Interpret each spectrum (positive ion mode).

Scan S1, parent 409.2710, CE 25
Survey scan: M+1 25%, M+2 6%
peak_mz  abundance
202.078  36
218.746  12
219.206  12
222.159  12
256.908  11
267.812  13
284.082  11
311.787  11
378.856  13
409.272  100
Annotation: Ion formula C22H42KO4+; adduct and structure open. This ion alone may not settle the call. RT 91 s.

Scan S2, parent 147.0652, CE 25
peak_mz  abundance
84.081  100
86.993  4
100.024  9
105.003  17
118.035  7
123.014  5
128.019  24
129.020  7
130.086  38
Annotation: By mass alone: 84.081 C5H10N+. The spectrum may be mixed. RT 88 s.

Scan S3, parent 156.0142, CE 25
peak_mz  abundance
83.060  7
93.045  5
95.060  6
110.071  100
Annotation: Likely magnesium adduct ion: MgC4H6NO4+. Estimated probability 0.60. The spectrum may be mixed. RT 89 s.

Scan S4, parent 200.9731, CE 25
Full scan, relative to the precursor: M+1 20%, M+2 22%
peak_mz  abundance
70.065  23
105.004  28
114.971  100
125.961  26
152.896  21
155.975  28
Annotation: Reads as inorganic or metal-containing ion. Estimated probability 0.65. RT 87 s.

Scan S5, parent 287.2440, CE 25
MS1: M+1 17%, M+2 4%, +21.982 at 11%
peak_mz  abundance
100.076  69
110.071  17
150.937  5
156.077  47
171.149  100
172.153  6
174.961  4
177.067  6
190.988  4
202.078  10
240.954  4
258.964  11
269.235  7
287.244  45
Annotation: Fragment formulas: 171.149 C9H19N2O+, 156.077 C6H10N3O2+, 110.071 C5H8N3+, 100.076 C5H10NO+. [M+H]+ of C14H30N4O2; best candidate, uncertain: N1,N12-Diacetylspermine, CC(=O)NCCCNCCCCNCCCNC(C)=O. Estimated probability 0.69. RT 89 s.
Ranked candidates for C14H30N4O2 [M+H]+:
- N1,N12-Diacetylspermine, CC(=O)NCCCNCCCCNCCCNC(C)=O, p=69%
- not listed, p=31%

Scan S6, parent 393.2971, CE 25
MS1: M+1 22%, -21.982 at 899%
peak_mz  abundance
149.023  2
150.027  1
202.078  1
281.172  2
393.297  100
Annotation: Ion C22H42NaO4+, likely [M+Na]+ of C22H42O4; structure open. RT 90 s.

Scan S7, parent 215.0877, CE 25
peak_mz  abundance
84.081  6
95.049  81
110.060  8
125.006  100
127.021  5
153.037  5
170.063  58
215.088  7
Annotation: Not annotated. The spectrum may be mixed. RT 92 s.

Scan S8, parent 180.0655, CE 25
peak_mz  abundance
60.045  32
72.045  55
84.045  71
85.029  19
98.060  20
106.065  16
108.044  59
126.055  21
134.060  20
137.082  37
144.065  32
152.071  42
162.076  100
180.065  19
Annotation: Best ion formula, uncertain: C9H10NO3+. A better scan would help confirm this. Estimated probability 0.83. The spectrum may be mixed. RT 91 s.
Ranked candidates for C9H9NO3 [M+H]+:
- Adrenochrome, CN1CC(O)C2=CC(=O)C(=O)C=C21, p=24%
- not listed, p=76%

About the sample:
Organism or sample type: Homo sapiens
Instrument: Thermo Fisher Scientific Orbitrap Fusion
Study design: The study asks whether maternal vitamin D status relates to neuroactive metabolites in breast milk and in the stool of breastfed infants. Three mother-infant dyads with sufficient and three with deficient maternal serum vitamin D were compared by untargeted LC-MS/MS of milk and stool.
Extract: methanol
Material: infant stool
Clinical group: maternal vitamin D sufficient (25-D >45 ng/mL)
Sample metadata: chromatography: Reversed phase; Phenomenex Luna C18 (100 mm x 1 mm, 3-micron, 100 angstrom Pore); sample source: Infant Stool MS Ionization
Study: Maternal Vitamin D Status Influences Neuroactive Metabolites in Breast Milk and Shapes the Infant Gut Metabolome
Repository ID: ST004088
